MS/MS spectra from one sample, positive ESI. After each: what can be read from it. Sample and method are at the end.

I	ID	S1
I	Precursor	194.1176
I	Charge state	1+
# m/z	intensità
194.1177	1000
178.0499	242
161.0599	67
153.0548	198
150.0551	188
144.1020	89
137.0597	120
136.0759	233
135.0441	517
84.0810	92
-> Likely formula C11H15NO2 ([M+H]+, ion C11H16NO2+). Observed at 0.7 min.
Ranked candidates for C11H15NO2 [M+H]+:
1,3-Benzodioxolylbutanamine, CCC(N)Cc1ccc2c(c1)OCO2, p=0.05
CNC(C)Cc1cccc(C(=O)O)c1 (in silico), p=0.04
3,4-Methylenedioxy-N-methylamphetamine (MDMA), CNC(C)Cc1ccc2c(c1)OCO2, p=0.03
none of these, p=0.88
Annotated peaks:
m/z 84.0810 C5H10N+ (C6H6O2 lost)
m/z 135.0441 C8H7O2+ (C3H9N lost)
m/z 136.0759 C8H10NO+ (C3H6O lost)
m/z 137.0597 C8H9O2+ (C3H7N lost)
m/z 144.1020 C7H14NO2+ (C4H2 lost)
m/z 150.0551 C8H8NO2+ (C3H8 lost)
m/z 194.1177 C11H16NO2+ precursor

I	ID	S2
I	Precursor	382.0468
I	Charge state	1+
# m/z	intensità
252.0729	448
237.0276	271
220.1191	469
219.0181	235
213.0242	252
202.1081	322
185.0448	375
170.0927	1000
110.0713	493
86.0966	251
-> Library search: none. No formula scored well. Low-mass fragments fit 110.0713 C5H8N3+, 86.0966 C5H12N+. Observed at 0.8 min.

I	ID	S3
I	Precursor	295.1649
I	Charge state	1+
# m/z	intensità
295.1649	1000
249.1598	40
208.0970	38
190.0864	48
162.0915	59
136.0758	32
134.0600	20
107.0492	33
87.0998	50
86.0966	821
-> [M+H]+ of C15H22N2O4; a weak lead is Ile-Tyr, CCC(C)C(N)C(=O)NC(Cc1ccc(O)cc1)C(=O)O or something close to it. Observed at 0.7 min.
Ranked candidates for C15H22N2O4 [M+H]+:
H-Leu-Tyr-OH, CC(C)CC(N)C(=O)NC(Cc1ccc(O)cc1)C(=O)O, p=0.15
Ile-Tyr, CCC(C)C(N)C(=O)NC(Cc1ccc(O)cc1)C(=O)O, p=0.05
none of these, p=0.80
Annotated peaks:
m/z 86.0966 C5H12N+
m/z 107.0492 C7H7O+ (C8H16N2O3 lost)
m/z 162.0915 C10H12NO+ (C5H11NO3 lost)
m/z 190.0864 C11H12NO2+ (C4H11NO2 lost)
m/z 208.0970 C11H14NO3+ (C4H9NO lost)
m/z 249.1598 C14H21N2O2+ (CH2O2 lost)
m/z 295.1649 C15H23N2O4+ precursor

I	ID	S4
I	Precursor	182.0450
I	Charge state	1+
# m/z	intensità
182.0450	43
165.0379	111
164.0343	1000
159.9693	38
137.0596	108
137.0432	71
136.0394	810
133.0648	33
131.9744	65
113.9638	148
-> Likely DIBOA, O=C1C(O)Oc2ccccc2N1O or a close isomer (C8H7NO4, [M+H]+). Observed at 0.7 min.
Ranked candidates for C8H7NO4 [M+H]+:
DIBOA, O=C1C(O)Oc2ccccc2N1O, p=0.47
O=C1Nc2ccc(O)cc2OC1O, p=0.04
none of these, p=0.49
Annotated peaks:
m/z 136.0394 C7H6NO2+ (CH2O2 lost)
m/z 164.0343 C8H6NO3+ (H2O lost)
m/z 182.0450 C8H8NO4+ precursor

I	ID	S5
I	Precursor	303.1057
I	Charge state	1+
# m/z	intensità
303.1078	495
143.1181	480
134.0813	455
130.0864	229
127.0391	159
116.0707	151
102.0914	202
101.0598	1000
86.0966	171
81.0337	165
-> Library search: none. No formula scored well. Low-mass fragments fit 134.0813 C5H12NO3+, 130.0864 C6H12NO2+, 116.0707 C5H10NO2+, 101.0598 C5H9O2+, 86.0966 C5H12N+, 81.0337 C5H5O+. Observed at 0.6 min.

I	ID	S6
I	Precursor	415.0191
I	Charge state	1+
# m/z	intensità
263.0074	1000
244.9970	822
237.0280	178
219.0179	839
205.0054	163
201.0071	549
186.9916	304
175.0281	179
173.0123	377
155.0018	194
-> Reads as metal adduct ion. Observed at 0.7 min.

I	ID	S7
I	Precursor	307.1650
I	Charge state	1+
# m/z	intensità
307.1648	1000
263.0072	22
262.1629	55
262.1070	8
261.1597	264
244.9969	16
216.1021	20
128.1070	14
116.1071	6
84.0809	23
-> Tentative composition C16H23N2O4+. A better scan would help confirm this. Observed at 0.7 min.
Annotated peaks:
m/z 84.0809 C5H10N+
m/z 128.1070 C7H14NO+ (C9H9NO3 lost)
m/z 216.1021 C13H14NO2+ (C3H9NO2 lost)
m/z 261.1597 C15H21N2O2+ (CH2O2 lost)
m/z 307.1648 C16H23N2O4+ precursor

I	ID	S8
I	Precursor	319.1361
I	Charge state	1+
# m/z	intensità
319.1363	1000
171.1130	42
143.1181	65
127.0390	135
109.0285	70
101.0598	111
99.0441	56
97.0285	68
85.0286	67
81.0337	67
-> Likely formula C12H24O8 ([M+Na]+, ion C12H24NaO8+). A better scan would help confirm this. Observed at 0.7 min.
Annotated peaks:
m/z 81.0337 C5H5O+
m/z 85.0286 C4H5O2+
m/z 97.0285 C5H5O2+
m/z 99.0441 C5H7O2+
m/z 101.0598 C5H9O2+
m/z 109.0285 C6H5O2+
m/z 127.0390 C6H7O3+ (C6H17NaO5 lost)
m/z 319.1363 C12H24NaO8+ precursor

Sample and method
Organism: Zea mays
Mass spectrometer: Q-Exactive
Study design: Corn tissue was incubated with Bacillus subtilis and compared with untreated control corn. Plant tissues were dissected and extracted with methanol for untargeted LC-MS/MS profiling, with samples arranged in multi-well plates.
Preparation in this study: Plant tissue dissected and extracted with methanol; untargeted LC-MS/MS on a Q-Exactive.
Material: corn plant tissue
Treatment: untreated control
Extract: methanol
Study: Corn-Bacillus Interaction V
